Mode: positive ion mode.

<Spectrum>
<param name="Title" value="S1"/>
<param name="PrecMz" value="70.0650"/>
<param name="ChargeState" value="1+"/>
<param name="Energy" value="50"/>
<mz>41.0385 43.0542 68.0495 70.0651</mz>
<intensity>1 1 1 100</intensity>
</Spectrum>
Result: Composition C4H8N+; not identified further. May be an in-source fragment. (p = 0.99). Retention time: 14.3 min.
Assigned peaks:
- 70.0651: C4H8N+ precursor
- 43.0542: C3H7+ (loss of HCN)
- 41.0385: C3H5+ (loss of CH3N)

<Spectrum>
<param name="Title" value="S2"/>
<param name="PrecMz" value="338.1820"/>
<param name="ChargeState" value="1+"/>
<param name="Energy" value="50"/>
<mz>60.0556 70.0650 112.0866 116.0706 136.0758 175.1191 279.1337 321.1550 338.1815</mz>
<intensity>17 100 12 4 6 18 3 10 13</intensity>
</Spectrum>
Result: [M+H]+ of C15H23N5O4; a weak lead is Arginyltyrosine, N=C(N)NCCCC(N)C(=O)NC(Cc1ccc(O)cc1)C(=O)O or something close to it. Class: Carboxylic acids and derivatives. (p = 0.51). Retention time: 14.3 min.
Assigned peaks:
- 338.1815: C15H24N5O4+ precursor
- 321.1550: C15H21N4O4+ (loss of NH3)
- 175.1191: C6H15N4O2+ (loss of C9H9NO2)
- 136.0758: C8H10NO+
- 112.0866: C5H10N3+
- 70.0650: C4H8N+
Candidates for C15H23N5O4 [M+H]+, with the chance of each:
- Arginyltyrosine, N=C(N)NCCCC(N)C(=O)NC(Cc1ccc(O)cc1)C(=O)O: 13%
- Kyotorphin, N=C(N)NCCCC(NC(=O)C(N)Cc1ccc(O)cc1)C(=O)O: 10%
- not listed: 77%

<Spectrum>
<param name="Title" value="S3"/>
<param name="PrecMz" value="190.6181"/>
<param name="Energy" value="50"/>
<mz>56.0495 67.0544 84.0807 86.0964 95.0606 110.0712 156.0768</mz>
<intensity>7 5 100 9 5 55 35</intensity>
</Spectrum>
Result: No annotation. Retention time: 14.4 min.

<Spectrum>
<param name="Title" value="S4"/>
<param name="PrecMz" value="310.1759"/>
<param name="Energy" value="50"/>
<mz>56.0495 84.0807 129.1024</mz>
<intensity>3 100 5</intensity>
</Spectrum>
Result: [M+H]+ of C15H23N3O4; a weak lead is H-Lys-Tyr-OH, NCCCCC(N)C(=O)NC(Cc1ccc(O)cc1)C(=O)O or something close to it. (p = 0.52). Retention time: 14.4 min.
Assigned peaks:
- 129.1024: C6H13N2O+ (loss of C9H11NO3)
- 84.0807: C5H10N+
Candidates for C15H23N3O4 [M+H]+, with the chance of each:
- H-Lys-Tyr-OH, NCCCCC(N)C(=O)NC(Cc1ccc(O)cc1)C(=O)O: 29%
- tyrosyllysine, NCCCCC(NC(=O)C(N)Cc1ccc(O)cc1)C(=O)O: 7%
- not listed: 64%

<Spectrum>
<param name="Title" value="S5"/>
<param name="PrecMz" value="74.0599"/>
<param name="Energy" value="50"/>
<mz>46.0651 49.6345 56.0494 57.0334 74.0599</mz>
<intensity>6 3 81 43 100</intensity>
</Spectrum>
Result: Composition C3H8NO+; not identified further. May be an in-source fragment. (p = 1.00). Retention time: 14.4 min.
Assigned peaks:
- 74.0599: C3H8NO+ precursor
- 57.0334: C3H5O+ (loss of NH3)
- 56.0494: C3H6N+ (loss of H2O)
- 46.0651: C2H8N+ (loss of CO)

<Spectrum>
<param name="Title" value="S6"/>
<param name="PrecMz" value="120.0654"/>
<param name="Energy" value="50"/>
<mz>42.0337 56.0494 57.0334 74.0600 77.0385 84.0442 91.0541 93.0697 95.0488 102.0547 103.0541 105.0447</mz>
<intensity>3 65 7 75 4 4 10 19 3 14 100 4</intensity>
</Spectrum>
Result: Composition C4H10NO3+; not identified further. (p = 1.00). Retention time: 14.4 min.
Assigned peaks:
- 102.0547: C4H8NO2+ (loss of H2O)
- 74.0600: C3H8NO+ (loss of CH2O2)
- 57.0334: C3H5O+ (loss of CH5NO2)
- 56.0494: C3H6N+ (loss of CH2O2 + H2O)

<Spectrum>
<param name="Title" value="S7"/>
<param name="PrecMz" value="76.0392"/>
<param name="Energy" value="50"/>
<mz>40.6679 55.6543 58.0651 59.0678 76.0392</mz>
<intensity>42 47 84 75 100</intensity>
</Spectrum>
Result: Ion formula probably C2H6NO2+. Some main peaks are unassigned, so the spectrum may be mixed. Retention time: 14.4 min.

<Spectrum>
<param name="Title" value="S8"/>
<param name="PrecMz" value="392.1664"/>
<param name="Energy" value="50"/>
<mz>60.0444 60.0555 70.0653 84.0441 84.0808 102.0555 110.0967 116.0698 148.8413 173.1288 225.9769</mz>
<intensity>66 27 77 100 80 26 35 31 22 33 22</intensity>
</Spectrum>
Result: Ion formula probably C15H26N3O9+. (p = 0.50). Retention time: 14.4 min.
Assigned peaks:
- 173.1288: C8H17N2O2+
- 116.0698: C5H10NO2+
- 110.0967: C7H12N+
- 102.0555: C4H8NO2+
- 84.0808: C5H10N+
- 84.0441: C4H6NO+
- 70.0653: C4H8N+
- 60.0444: C2H6NO+

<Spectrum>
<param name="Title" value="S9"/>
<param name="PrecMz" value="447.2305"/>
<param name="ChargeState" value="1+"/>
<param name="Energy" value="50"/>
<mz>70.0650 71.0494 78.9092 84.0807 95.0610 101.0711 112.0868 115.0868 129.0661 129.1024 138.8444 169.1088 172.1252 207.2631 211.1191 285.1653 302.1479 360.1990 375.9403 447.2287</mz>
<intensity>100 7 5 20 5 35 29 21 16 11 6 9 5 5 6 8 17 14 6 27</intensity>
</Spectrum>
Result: C16H31N8O7+; most likely C16H30N8O7 as [M+H]+. No structure assigned. (p = 0.83). Retention time: 14.4 min.
Assigned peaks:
- 447.2287: C16H31N8O7+ precursor
- 360.1990: C13H26N7O5+ (loss of C3H5NO2)
- 285.1653: C10H25N2O7+ (loss of C6H6N6)
- 211.1191: C9H15N4O2+
- 169.1088: C7H13N4O+
- 129.1024: C6H13N2O+
- 129.0661: C5H9N2O2+
- 115.0868: C5H11N2O+
- 112.0868: C5H10N3+
- 101.0711: C4H9N2O+
- 95.0610: C5H7N2+
- 84.0807: C5H10N+
- 71.0494: C4H7O+
- 70.0650: C4H8N+

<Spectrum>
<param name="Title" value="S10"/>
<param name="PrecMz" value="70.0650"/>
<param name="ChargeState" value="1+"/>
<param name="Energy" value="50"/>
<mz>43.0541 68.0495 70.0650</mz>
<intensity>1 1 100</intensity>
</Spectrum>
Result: Composition C4H8N+; not identified further. May be an in-source fragment. Retention time: 14.4 min.

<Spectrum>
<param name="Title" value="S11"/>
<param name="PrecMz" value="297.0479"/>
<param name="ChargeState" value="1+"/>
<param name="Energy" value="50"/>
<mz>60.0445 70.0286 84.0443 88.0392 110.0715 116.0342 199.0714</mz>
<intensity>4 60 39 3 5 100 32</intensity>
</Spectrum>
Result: Ion formula probably C8H14N2O8P+. (p = 0.59). Retention time: 14.4 min.
Assigned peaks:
- 199.0714: C8H11N2O4+ (loss of H3PO4)
- 116.0342: C4H6NO3+ (loss of C4H8NO5P)
- 84.0443: C4H6NO+
- 70.0286: C3H4NO+
- 60.0445: C2H6NO+
Candidates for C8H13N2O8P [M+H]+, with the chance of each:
- O=C1CCC(C(=O)NC(COP(=O)(O)O)C(=O)O)N1 (in silico): 16%
- not listed: 84%

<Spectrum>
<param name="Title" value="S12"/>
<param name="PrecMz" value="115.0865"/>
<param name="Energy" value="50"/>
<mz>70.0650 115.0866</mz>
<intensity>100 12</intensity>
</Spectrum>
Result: Composition C5H11N2O+; not identified further. Class: Carboxylic acids and derivatives. (p = 1.00). Retention time: 14.4 min.
Assigned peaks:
- 115.0866: C5H11N2O+ precursor
- 70.0650: C4H8N+ (loss of CH3NO)
Candidates, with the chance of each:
- 3-aminopiperidin-2-one, NC1CCCNC1=O as [M+H]+: 27%
- Ornithine, NCCCC(N)C(=O)O as [M+H-H2O]+: 27%
- prolinamide, NC(=O)C1CCCN1 as [M+H]+: 7%
- not listed: 39%

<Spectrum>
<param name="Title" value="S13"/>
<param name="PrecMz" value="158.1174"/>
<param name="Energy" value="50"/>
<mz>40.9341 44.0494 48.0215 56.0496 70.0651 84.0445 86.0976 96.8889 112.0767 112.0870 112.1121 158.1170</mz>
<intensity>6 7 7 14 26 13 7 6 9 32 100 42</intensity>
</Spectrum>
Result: C8H16NO2+; most likely C8H15NO2 as [M+H]+. No structure assigned. Class: Carboxylic acids and derivatives. (p = 0.81). Retention time: 14.4 min.
Assigned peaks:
- 158.1170: C8H16NO2+ precursor
- 112.1121: C7H14N+ (loss of CH2O2)
- 84.0445: C4H6NO+ (loss of C4H10O)
- 70.0651: C4H8N+ (loss of C4H8O2)
- 56.0496: C3H6N+ (loss of C5H10O2)
- 44.0494: C2H6N+ (loss of C6H10O2)
Candidates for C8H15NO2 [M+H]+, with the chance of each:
- 2-(ethenylamino)-4-methylpentanoic acid, C=CNC(CC(C)C)C(=O)O: 18%
- 2-methyl-4-(2-methylpropyl)-1,3-oxazolidin-5-one, CC(C)CC1NC(C)OC1=O: 9%
- 2-(pentylideneamino)propanoic acid, CCCCC=NC(C)C(=O)O: 6%
- C=CNC(C(=O)O)C(C)CC (in silico): 5%
- not listed: 62%

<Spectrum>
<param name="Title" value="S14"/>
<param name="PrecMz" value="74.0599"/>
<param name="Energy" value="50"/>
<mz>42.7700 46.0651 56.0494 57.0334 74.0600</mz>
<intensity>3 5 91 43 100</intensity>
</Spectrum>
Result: Composition C3H8NO+; not identified further. May be an in-source fragment. (p = 1.00). Retention time: 14.5 min.
Assigned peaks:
- 74.0600: C3H8NO+ precursor
- 57.0334: C3H5O+ (loss of NH3)
- 56.0494: C3H6N+ (loss of H2O)
- 46.0651: C2H8N+ (loss of CO)

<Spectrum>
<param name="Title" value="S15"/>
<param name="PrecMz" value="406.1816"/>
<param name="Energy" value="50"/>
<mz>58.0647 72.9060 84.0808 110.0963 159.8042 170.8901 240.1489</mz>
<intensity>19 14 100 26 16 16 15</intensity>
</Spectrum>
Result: Formula candidates: C16H28N3O9+ 0.79. Assuming C16H28N3O9+: fragments: 240.1489 C15H18N3+, 110.0963 C7H12N+, 84.0808 C5H10N+, 58.0647 C3H8N+. Retention time: 14.5 min.

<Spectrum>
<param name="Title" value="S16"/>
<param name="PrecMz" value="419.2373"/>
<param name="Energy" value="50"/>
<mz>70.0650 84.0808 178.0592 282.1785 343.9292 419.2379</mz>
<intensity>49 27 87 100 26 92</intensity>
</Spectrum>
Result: C18H32N6NaO4+; most likely C18H32N6O4 as [M+Na]+. No structure assigned. (p = 0.71). Retention time: 14.5 min.
Assigned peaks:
- 419.2379: C18H32N6NaO4+ precursor
- 282.1785: C12H25N3NaO3+ (loss of C6H7N3O)
- 178.0592: C6H9N3NaO2+
- 84.0808: C5H10N+
- 70.0650: C4H8N+
Candidates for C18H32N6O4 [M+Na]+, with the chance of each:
- CC(C)CC(NC(=O)C(N)CCCCN)C(=O)NC(Cc1cnc[nH]1)C(=O)O: 15%
- not listed: 85%

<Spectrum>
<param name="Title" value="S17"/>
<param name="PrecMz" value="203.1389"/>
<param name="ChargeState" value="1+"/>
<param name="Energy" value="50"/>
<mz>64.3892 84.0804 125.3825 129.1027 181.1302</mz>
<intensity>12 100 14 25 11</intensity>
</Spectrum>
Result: Composition C9H19N2O3+; not identified further. Class: Carboxylic acids and derivatives. (p = 0.99). Retention time: 14.5 min.
Assigned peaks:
- 129.1027: C6H13N2O+ (loss of C3H6O2)
- 84.0804: C5H10N+ (loss of C4H9NO3)
Candidates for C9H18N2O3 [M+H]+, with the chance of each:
- N6-Propionyl-lysine, CCC(=O)NCCCCC(N)C(=O)O: 10%
- not listed: 90%

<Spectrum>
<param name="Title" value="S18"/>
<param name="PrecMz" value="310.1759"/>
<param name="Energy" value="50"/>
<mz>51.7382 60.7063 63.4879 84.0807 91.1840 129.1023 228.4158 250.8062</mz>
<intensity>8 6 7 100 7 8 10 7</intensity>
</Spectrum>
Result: Ion formula probably C15H24N3O4+. (p = 0.83). Retention time: 14.5 min.
Assigned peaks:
- 129.1023: C6H13N2O+ (loss of C9H11NO3)
- 84.0807: C5H10N+
Candidates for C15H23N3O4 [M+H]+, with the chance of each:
- H-Lys-Tyr-OH, NCCCCC(N)C(=O)NC(Cc1ccc(O)cc1)C(=O)O: 11%
- not listed: 89%

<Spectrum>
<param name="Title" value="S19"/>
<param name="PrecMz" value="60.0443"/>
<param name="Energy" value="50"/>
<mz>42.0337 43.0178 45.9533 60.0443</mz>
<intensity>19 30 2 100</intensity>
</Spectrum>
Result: Composition C2H6NO+; not identified further. May be an in-source fragment. (p = 1.00). Retention time: 14.5 min.
Assigned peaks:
- 60.0443: C2H6NO+ precursor
- 43.0178: C2H3O+ (loss of NH3)
- 42.0337: C2H4N+ (loss of H2O)

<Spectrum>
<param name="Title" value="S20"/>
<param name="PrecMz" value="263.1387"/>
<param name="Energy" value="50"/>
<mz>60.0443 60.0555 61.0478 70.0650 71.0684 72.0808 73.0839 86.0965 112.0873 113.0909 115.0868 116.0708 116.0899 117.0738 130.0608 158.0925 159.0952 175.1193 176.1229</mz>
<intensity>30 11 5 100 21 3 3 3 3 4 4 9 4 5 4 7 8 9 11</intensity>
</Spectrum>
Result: C14H19N2O3+; most likely C14H18N2O3 as [M+H]+. No structure assigned. This scan alone may not settle the call. (p = 0.91) The spectrum may be mixed. Retention time: 14.5 min.
Assigned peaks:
- 116.0708: C5H10NO2+ (loss of C9H9NO)
- 115.0868: C5H11N2O+ (loss of C9H8O2)
- 70.0650: C4H8N+ (loss of C10H11NO3)
- 60.0443: C2H6NO+
Candidates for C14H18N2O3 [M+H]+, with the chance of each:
- Prolylyphenylalanine, O=C(O)C(Cc1ccccc1)NC(=O)C1CCCN1: 29%
- not listed: 71%

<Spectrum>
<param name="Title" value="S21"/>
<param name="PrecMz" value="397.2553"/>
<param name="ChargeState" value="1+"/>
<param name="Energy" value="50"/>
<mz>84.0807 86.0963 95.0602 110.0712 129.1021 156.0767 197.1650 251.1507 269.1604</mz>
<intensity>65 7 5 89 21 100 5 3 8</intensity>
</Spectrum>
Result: [M+H]+ of C18H32N6O4; a weak lead is CC(C)CC(NC(=O)C(Cc1cnc[nH]1)NC(=O)C(N)CCCCN)C(=O)O or something close to it. Class: Polypeptides. (p = 0.53). Retention time: 14.5 min.
Assigned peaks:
- 269.1604: C12H21N4O3+ (loss of C6H12N2O)
- 197.1650: C11H21N2O+
- 156.0767: C6H10N3O2+
- 129.1021: C6H13N2O+
- 110.0712: C5H8N3+
- 95.0602: C5H7N2+
- 86.0963: C5H12N+
- 84.0807: C5H10N+

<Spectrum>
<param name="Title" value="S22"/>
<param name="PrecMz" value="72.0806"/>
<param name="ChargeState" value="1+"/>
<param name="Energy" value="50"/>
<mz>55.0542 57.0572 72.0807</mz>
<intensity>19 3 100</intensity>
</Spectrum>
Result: Composition C4H10N+; not identified further. May be an in-source fragment. (p = 1.00). Retention time: 14.5 min.
Assigned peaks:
- 72.0807: C4H10N+ precursor
- 55.0542: C4H7+ (loss of NH3)

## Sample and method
Source: Escherichia coli
Acquired on: Thermo Orbitrap Exploris 240
Material: culture supernatant
Strain: clinical isolate
Time: 0 h
Dose: 4x MIC
Project: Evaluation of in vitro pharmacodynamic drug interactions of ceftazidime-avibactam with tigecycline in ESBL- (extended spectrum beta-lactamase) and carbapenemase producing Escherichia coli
